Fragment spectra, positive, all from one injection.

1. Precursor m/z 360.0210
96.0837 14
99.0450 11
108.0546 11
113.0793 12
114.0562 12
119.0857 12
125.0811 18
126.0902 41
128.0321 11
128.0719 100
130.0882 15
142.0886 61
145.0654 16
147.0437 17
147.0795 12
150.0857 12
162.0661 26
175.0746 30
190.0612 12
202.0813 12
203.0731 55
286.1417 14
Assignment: Low-mass fragments fit 130.0882 C6H12NO2+, 114.0562 C5H8NO2+. Observed at 247 s.

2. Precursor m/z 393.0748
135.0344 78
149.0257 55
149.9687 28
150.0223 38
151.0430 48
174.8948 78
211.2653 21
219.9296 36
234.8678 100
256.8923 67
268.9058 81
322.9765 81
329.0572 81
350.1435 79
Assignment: Best ion formula, uncertain: C20H14ClN4O3+. This scan alone may not settle the call. Much of the strong signal is not assigned to this ion. Observed at 201 s.

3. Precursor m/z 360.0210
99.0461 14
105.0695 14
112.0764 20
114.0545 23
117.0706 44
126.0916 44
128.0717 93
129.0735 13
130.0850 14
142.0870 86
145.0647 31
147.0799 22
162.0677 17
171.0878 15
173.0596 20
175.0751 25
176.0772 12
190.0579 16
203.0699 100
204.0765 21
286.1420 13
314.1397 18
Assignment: Low-mass fragments fit 99.0461 C5H7O2+. Ranked ion formulas (unconfirmed): C13H14NO7S2+ 0.11; C15H16Cl2NO3S+ 0.08. Observed at 255 s.

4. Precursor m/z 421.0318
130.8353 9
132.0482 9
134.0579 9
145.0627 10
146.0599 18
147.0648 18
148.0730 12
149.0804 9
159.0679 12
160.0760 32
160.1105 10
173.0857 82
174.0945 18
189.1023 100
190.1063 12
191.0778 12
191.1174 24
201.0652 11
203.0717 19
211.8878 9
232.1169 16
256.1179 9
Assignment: No confident match or formula. Observed at 236 s.

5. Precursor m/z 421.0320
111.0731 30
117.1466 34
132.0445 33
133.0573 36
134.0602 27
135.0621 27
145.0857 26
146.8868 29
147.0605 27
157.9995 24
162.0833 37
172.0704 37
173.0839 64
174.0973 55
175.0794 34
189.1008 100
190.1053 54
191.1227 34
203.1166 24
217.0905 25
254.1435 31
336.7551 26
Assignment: Low-mass fragments fit 172.0704 C6H10N3O3+. Ranked ion formulas (unconfirmed): C16H17BrF3N2O3+ 0.37. Observed at 233 s.

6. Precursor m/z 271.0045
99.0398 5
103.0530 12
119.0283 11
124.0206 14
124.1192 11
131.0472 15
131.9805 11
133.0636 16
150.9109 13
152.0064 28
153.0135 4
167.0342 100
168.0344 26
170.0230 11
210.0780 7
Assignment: Ranked ion formulas (unconfirmed): C9H8ClN4O2S+ 0.57. Top candidate: [M+H]+ of C9H7ClN4O2S. Under C9H8ClN4O2S+: peaks explained: 168.0344 C7H7ClN3+, 153.0135 C6H5N2OS+, 124.0206 C6H6NS+. Observed at 269 s.

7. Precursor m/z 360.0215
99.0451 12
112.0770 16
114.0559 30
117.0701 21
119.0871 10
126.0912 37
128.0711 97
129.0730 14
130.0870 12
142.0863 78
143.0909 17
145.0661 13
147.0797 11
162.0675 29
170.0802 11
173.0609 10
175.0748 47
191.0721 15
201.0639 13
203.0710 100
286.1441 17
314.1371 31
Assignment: Low-mass fragments fit 114.0559 C5H8NO2+. Observed at 254 s.

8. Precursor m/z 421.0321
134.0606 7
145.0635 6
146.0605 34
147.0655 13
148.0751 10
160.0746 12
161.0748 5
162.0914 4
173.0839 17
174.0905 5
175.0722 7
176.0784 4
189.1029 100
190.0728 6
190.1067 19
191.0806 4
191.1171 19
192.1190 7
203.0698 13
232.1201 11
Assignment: Unassigned. Observed at 240 s.

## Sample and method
Instrument: maXis
Material: natural product library compound MLS001141399
Run type: standard
Method: Bruker maXis qTOF, positive ESI, C18 reversed phase LC-MS/MS
Project: NIH Natural Products Library
Repository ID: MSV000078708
